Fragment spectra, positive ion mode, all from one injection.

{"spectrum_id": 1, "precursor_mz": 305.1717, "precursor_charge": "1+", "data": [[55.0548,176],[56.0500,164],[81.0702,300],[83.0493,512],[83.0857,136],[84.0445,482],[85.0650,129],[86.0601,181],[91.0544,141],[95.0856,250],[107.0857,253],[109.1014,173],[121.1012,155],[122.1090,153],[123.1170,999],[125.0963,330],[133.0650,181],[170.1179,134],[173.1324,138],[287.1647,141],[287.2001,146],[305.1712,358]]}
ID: Ion formula probably C16H26NaO4+. This scan alone may not settle the call. RT 3.4 min.
Assigned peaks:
  305.1712 C16H26NaO4+ (precursor)
  173.1324 C13H17+
  133.0650 C9H9O+
  125.0963 C8H13O+
  123.1170 C9H15+
  121.1012 C9H13+
  109.1014 C8H13+
  107.0857 C8H11+
  95.0856 C7H11+
  91.0544 C7H7+
  85.0650 C5H9O+
  83.0857 C6H11+
  83.0493 C5H7O+
  81.0702 C6H9+
  55.0548 C4H7+

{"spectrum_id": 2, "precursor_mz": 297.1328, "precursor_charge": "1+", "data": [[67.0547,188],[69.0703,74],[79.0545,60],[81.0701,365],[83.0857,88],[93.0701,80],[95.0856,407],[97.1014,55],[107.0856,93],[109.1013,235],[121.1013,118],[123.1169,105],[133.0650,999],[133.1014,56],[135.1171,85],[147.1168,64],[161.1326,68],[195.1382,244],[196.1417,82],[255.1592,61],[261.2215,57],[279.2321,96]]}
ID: Ion C15H21O6+, likely [M+H]+ of C15H20O6; structure open. RT 3.4 min.
Assigned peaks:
  195.1382 C12H19O2+
  161.1326 C12H17+
  147.1168 C11H15+
  135.1171 C10H15+
  133.1014 C10H13+
  133.0650 C9H9O+
  123.1169 C9H15+
  121.1013 C9H13+
  109.1013 C8H13+
  107.0856 C8H11+
  97.1014 C7H13+
  95.0856 C7H11+
  93.0701 C7H9+
  83.0857 C6H11+
  81.0701 C6H9+
  79.0545 C6H7+
  69.0703 C5H9+
  67.0547 C5H7+

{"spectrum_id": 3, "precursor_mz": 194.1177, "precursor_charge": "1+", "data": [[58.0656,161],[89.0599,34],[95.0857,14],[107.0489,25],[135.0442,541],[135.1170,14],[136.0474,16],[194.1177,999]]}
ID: Ion C11H16NO2+, likely [M]+ of C11H16NO2; structure open. RT 3.4 min.
Assigned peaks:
  194.1177 C11H16NO2+ (precursor)
  135.0442 C8H7O2+ (C3H9N lost)
  107.0489 C7H7O+ (C4H9NO lost)
  58.0656 C3H8N+
Ranked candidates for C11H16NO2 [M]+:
  (4-carboxyphenyl)methyl-trimethylazanium, C[N+](C)(C)Cc1ccc(C(=O)O)cc1: 0.57
  (3-carboxyphenyl)methyl-trimethylazanium, C[N+](C)(C)Cc1cccc(C(=O)O)c1: 0.06
  other: 0.37

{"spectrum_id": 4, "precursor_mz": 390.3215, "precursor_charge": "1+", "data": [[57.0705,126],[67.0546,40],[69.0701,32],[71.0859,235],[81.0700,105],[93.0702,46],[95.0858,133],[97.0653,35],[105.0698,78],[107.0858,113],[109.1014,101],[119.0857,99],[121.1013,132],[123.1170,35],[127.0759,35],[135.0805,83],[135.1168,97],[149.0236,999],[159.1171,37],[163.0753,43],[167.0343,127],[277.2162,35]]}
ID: The ion is C21H44NO5+. This scan alone may not settle the call. RT 3.4 min.

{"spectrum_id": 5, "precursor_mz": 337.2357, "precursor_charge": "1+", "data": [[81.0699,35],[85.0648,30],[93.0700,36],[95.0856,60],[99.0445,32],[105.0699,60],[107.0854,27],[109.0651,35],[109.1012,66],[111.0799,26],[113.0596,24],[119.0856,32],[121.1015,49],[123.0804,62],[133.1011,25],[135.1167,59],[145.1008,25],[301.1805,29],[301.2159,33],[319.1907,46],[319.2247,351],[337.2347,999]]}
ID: Losses from the precursor: H2O to 319.2247. Low-mass fragments fit 145.1008 C11H13+, 135.1167 C10H15+, 133.1011 C10H13+, 121.1015 C9H13+, 119.0856 C9H11+, 109.1012 C8H13+, 109.0651 C7H9O+, 107.0854 C8H11+, 105.0699 C8H9+, 99.0445 C5H7O2+, 95.0856 C7H11+, 93.0700 C7H9+, 81.0699 C6H9+. Formula candidates: C18H34NaO4+ (91% of fragment height). RT 3.4 min.

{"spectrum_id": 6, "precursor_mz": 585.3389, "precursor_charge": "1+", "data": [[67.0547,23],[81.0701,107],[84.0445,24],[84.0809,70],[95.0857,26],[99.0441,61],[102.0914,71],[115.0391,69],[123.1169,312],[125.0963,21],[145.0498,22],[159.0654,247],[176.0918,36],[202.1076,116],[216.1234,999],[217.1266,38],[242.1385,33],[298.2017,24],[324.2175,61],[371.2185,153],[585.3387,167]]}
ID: Ion formula probably C29H49N2O10+. RT 3.5 min.
Assigned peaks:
  585.3387 C29H49N2O10+ (precursor)
  371.2185 C18H31N2O6+
  324.2175 C18H30NO4+
  216.1234 C10H18NO4+
  202.1076 C9H16NO4+
  159.0654 C7H11O4+
  123.1169 C9H15+
  115.0391 C5H7O3+
  102.0914 C5H12NO+
  99.0441 C5H7O2+
  84.0809 C5H10N+
  81.0701 C6H9+

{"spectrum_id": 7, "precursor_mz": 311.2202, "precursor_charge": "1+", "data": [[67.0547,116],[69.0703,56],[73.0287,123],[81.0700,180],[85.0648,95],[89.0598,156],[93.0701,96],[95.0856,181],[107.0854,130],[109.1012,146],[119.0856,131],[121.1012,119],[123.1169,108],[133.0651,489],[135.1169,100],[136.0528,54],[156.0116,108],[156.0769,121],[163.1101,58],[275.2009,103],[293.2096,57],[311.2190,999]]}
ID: Losses from the precursor: H2O to 293.2096. Formula candidates: C18H31O4+ (84% of fragment height). If C18H31O4+: peaks explained: 275.2009 C18H27O2+, 135.1169 C10H15+, 133.0651 C9H9O+, 123.1169 C9H15+, 121.1012 C9H13+, 119.0856 C9H11+, 109.1012 C8H13+, 107.0854 C8H11+, 95.0856 C7H11+, 93.0701 C7H9+, 85.0648 C5H9O+, 81.0700 C6H9+, 73.0287 C3H5O2+, 69.0703 C5H9+, 67.0547 C5H7+. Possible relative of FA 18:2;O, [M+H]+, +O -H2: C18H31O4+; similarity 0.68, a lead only. RT 3.5 min.

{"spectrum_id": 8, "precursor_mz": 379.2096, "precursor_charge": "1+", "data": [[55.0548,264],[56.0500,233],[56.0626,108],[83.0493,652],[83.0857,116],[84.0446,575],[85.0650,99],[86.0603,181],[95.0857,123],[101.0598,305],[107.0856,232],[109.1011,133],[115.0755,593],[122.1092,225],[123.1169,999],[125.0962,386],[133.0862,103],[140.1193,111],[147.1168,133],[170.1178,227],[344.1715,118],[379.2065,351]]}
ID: Ion formula probably C21H31O6+. This scan alone may not settle the call. RT 3.5 min.
Assigned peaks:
  147.1168 C11H15+
  125.0962 C8H13O+
  123.1169 C9H15+
  115.0755 C6H11O2+
  109.1011 C8H13+
  107.0856 C8H11+
  101.0598 C5H9O2+
  95.0857 C7H11+
  85.0650 C5H9O+
  83.0857 C6H11+
  83.0493 C5H7O+
  55.0548 C4H7+

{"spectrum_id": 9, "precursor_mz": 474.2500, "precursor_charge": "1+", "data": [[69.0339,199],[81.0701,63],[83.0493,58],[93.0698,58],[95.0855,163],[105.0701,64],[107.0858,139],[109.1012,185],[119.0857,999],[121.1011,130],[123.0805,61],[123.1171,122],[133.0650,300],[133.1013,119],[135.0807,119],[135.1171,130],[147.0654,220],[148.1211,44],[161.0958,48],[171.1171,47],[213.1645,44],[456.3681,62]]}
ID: Low-mass fragments fit 135.1171 C10H15+, 135.0807 C9H11O+, 133.1013 C10H13+, 123.1171 C9H15+, 121.1011 C9H13+, 119.0857 C9H11+, 109.1012 C8H13+, 107.0858 C8H11+, 105.0701 C8H9+, 95.0855 C7H11+, 93.0698 C7H9+, 81.0701 C6H9+, 69.0339 C4H5O+. Formula candidates: C26H36NO7+ (97% of fragment height). RT 3.5 min.

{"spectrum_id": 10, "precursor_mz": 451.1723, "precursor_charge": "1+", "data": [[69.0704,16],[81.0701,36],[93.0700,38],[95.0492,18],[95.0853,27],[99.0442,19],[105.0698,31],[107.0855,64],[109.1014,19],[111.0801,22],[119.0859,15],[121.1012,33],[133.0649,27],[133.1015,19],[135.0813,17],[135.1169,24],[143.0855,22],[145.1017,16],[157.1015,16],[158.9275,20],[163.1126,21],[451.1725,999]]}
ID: Ion formula probably C24H28NaO7+. Another ion of the same compound would help confirm this. RT 3.5 min.
Assigned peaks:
  451.1725 C24H28NaO7+ (precursor)
  163.1126 C11H15O+
  157.1015 C12H13+
  145.1017 C11H13+
  143.0855 C11H11+
  135.1169 C10H15+
  135.0813 C9H11O+
  133.1015 C10H13+
  133.0649 C9H9O+
  121.1012 C9H13+
  119.0859 C9H11+
  111.0801 C7H11O+
  109.1014 C8H13+
  107.0855 C8H11+
  105.0698 C8H9+
  99.0442 C5H7O2+
  95.0853 C7H11+
  95.0492 C6H7O+
  93.0700 C7H9+
  81.0701 C6H9+
  69.0704 C5H9+

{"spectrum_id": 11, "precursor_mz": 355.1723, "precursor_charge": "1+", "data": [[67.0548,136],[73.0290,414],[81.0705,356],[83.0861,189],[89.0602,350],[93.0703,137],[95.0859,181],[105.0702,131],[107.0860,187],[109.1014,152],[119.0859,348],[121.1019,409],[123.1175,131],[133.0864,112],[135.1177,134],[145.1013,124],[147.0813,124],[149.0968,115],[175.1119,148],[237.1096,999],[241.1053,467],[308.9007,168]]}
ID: Low-mass fragments fit 149.0968 C10H13O+, 145.1013 C11H13+, 135.1177 C10H15+, 133.0864 C6H13O3+, 123.1175 C9H15+, 121.1019 C9H13+, 119.0859 C9H11+, 109.1014 C8H13+, 107.0860 C8H11+, 105.0702 C8H9+, 95.0859 C7H11+, 93.0703 C7H9+, 89.0602 C4H9O2+, 83.0861 C6H11+, 81.0705 C6H9+, 73.0290 C3H5O2+, 67.0548 C5H7+. Formula candidates: C16H28NaO7+ (96% of fragment height). RT 3.5 min.

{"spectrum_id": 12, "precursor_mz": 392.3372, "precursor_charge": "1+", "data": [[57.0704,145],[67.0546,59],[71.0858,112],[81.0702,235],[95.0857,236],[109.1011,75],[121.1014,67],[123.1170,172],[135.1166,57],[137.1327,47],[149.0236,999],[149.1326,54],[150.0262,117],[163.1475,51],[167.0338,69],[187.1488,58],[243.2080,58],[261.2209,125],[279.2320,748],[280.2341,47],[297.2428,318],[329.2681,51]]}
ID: Low-mass fragments fit 163.1475 C12H19+, 149.1326 C11H17+, 135.1166 C10H15+, 123.1170 C9H15+, 121.1014 C9H13+, 109.1011 C8H13+, 95.0857 C7H11+, 81.0702 C6H9+, 71.0858 C5H11+, 67.0546 C5H7+, 57.0704 C4H9+. RT 3.5 min.

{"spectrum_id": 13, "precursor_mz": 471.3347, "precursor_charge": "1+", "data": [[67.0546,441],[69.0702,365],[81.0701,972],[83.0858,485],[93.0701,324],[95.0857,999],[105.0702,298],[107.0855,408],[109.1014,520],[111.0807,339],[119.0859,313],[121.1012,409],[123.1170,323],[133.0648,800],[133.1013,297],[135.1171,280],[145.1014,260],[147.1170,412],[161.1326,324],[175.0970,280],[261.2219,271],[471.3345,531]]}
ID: Low-mass fragments fit 161.1326 C12H17+, 147.1170 C11H15+, 145.1014 C11H13+, 135.1171 C10H15+, 133.1013 C10H13+, 123.1170 C9H15+, 121.1012 C9H13+, 119.0859 C9H11+, 111.0807 C7H11O+, 109.1014 C8H13+, 107.0855 C8H11+, 105.0702 C8H9+, 95.0857 C7H11+, 93.0701 C7H9+, 83.0858 C6H11+, 81.0701 C6H9+, 69.0702 C5H9+, 67.0546 C5H7+. RT 3.5 min.

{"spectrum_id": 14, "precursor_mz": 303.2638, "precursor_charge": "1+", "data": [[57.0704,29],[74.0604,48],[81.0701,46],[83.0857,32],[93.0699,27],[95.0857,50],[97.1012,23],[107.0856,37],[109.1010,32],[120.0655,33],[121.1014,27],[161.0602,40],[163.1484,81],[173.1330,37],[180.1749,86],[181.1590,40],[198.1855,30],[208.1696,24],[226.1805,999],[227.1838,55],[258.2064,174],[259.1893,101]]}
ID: Ion formula probably C16H35N2O3+. RT 3.6 min.
Assigned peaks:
  258.2064 C14H28NO3+ (C2H7N lost)
  226.1805 C13H24NO2+ (C3H11NO lost)
  163.1484 C12H19+
  95.0857 C7H11+
  81.0701 C6H9+
  74.0604 C3H8NO+

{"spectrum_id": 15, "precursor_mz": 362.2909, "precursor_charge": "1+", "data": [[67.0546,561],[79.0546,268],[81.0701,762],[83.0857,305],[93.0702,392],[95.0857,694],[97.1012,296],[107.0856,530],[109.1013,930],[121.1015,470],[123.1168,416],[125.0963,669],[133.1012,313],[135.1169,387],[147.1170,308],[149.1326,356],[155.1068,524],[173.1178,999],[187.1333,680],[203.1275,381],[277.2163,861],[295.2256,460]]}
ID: Ion C19H40NO5+, likely [M+NH4]+ of C19H36O5; structure open. Likely class: Fatty Acyls. RT 3.6 min.
Assigned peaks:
  295.2256 C18H31O3+ (CH9NO2 lost)
  277.2163 C18H29O2+ (CH11NO3 lost)
  203.1275 C10H19O4+
  187.1333 C10H19O3+
  173.1178 C9H17O3+
  155.1068 C9H15O2+
  149.1326 C11H17+
  147.1170 C11H15+
  135.1169 C10H15+
  133.1012 C10H13+
  125.0963 C8H13O+
  123.1168 C9H15+
  121.1015 C9H13+
  109.1013 C8H13+
  107.0856 C8H11+
  97.1012 C7H13+
  95.0857 C7H11+
  93.0702 C7H9+
  83.0857 C6H11+
  81.0701 C6H9+
  79.0546 C6H7+
  67.0546 C5H7+

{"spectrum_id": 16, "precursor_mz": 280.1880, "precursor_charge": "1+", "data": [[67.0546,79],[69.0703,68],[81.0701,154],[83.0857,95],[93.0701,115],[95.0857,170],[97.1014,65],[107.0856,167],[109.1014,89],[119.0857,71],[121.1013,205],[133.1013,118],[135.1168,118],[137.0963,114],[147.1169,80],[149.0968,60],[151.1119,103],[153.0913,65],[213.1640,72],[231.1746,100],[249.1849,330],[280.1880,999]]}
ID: Ion formula probably C14H27NNaO3+. Another ion of the same compound would help confirm this. RT 3.6 min.
Assigned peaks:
  280.1880 C14H27NNaO3+ (precursor)
  153.0913 C9H13O2+
  151.1119 C10H15O+
  149.0968 C10H13O+
  147.1169 C11H15+
  137.0963 C9H13O+
  135.1168 C10H15+
  133.1013 C10H13+
  121.1013 C9H13+
  119.0857 C9H11+
  109.1014 C8H13+
  107.0856 C8H11+
  97.1014 C7H13+
  95.0857 C7H11+
  93.0701 C7H9+
  83.0857 C6H11+
  81.0701 C6H9+
  69.0703 C5H9+
  67.0546 C5H7+

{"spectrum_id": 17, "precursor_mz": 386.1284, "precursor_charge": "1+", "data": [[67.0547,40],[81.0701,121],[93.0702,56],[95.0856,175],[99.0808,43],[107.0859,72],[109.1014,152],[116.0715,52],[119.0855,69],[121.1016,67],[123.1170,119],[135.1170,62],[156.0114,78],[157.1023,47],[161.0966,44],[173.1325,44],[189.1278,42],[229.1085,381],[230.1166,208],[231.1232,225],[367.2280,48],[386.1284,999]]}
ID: Ion C18H20N5O3S+, likely [M+H]+ of C18H19N5O3S; structure open. This scan alone may not settle the call. RT 3.6 min.
Assigned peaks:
  386.1284 C18H20N5O3S+ (precursor)
  231.1232 C12H15N4O+
  229.1085 C12H13N4O+
  189.1278 C13H17O+
  173.1325 C13H17+
  161.0966 C11H13O+
  157.1023 C12H13+
  156.0114 C6H6NO2S+
  135.1170 C10H15+
  123.1170 C9H15+
  121.1016 C9H13+
  119.0855 C9H11+
  116.0715 C5H10NO2+
  109.1014 C8H13+
  107.0859 C8H11+
  99.0808 C6H11O+
  95.0856 C7H11+
  93.0702 C7H9+
  81.0701 C6H9+
  67.0547 C5H7+

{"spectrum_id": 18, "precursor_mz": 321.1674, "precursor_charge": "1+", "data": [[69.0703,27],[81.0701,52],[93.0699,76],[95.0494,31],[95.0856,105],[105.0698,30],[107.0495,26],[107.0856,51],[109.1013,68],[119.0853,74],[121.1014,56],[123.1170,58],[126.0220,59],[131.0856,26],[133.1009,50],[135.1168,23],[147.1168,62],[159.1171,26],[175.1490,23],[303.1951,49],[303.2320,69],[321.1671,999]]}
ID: Ion formula probably C16H26NaO5+. RT 3.6 min.
Assigned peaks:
  321.1671 C16H26NaO5+ (precursor)
  175.1490 C13H19+
  159.1171 C12H15+
  147.1168 C11H15+
  135.1168 C10H15+
  133.1009 C10H13+
  131.0856 C10H11+
  123.1170 C9H15+
  121.1014 C9H13+
  119.0853 C9H11+
  109.1013 C8H13+
  107.0856 C8H11+
  107.0495 C7H7O+
  105.0698 C8H9+
  95.0856 C7H11+
  95.0494 C6H7O+
  93.0699 C7H9+
  81.0701 C6H9+
  69.0703 C5H9+

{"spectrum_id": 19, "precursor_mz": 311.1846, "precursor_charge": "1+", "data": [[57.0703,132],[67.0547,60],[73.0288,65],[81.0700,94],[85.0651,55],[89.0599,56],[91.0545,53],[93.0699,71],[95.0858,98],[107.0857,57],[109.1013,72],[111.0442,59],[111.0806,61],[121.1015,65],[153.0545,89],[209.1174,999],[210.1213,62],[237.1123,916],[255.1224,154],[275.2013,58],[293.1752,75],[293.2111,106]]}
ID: Ion C17H27O5+, likely [M+H]+ of C17H26O5; structure open. RT 3.6 min.
Assigned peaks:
  293.1752 C17H25O4+ (H2O lost)
  255.1224 C13H19O5+ (C4H8 lost)
  237.1123 C13H17O4+ (C4H10O lost)
  209.1174 C12H17O3+
  153.0545 C8H9O3+
  121.1015 C9H13+
  111.0806 C7H11O+
  111.0442 C6H7O2+
  109.1013 C8H13+
  107.0857 C8H11+
  95.0858 C7H11+
  93.0699 C7H9+
  91.0545 C7H7+
  85.0651 C5H9O+
  81.0700 C6H9+
  73.0288 C3H5O2+
  67.0547 C5H7+
  57.0703 C4H9+

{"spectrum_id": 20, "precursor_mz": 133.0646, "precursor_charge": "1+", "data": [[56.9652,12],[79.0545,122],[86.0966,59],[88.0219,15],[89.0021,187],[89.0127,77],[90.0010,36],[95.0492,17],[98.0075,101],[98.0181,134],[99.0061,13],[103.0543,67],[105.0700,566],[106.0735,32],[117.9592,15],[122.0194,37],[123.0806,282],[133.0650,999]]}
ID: Losses from the precursor: CO to 105.0700, CH2O to 103.0543. Low-mass fragments fit 105.0700 C8H9+, 103.0543 C8H7+, 86.0966 C5H12N+, 79.0545 C6H7+. RT 3.7 min.

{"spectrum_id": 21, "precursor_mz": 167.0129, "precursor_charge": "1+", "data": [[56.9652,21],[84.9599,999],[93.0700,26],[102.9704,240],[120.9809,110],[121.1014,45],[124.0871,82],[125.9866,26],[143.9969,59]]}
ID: Reads as inorganic or metal-containing ion. RT 3.7 min.

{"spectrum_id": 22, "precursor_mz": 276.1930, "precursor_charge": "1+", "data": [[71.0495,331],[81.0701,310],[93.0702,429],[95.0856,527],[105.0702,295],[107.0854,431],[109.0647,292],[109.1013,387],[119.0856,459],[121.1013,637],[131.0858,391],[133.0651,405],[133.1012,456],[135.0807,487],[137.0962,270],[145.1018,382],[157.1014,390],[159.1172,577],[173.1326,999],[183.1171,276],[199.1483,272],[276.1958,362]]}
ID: Low-mass fragments fit 121.1013 C9H13+, 109.1013 C8H13+, 107.0854 C8H11+, 95.0856 C7H11+, 93.0702 C7H9+, 81.0701 C6H9+, 71.0495 C4H7O+. RT 3.7 min.

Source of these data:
Source given for the study: environmental samples
Instrument: Q Exactive
Preparation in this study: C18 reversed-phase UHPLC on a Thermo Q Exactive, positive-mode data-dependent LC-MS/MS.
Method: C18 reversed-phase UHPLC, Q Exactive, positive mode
Title: EMP 500 Metabolomics
Tags: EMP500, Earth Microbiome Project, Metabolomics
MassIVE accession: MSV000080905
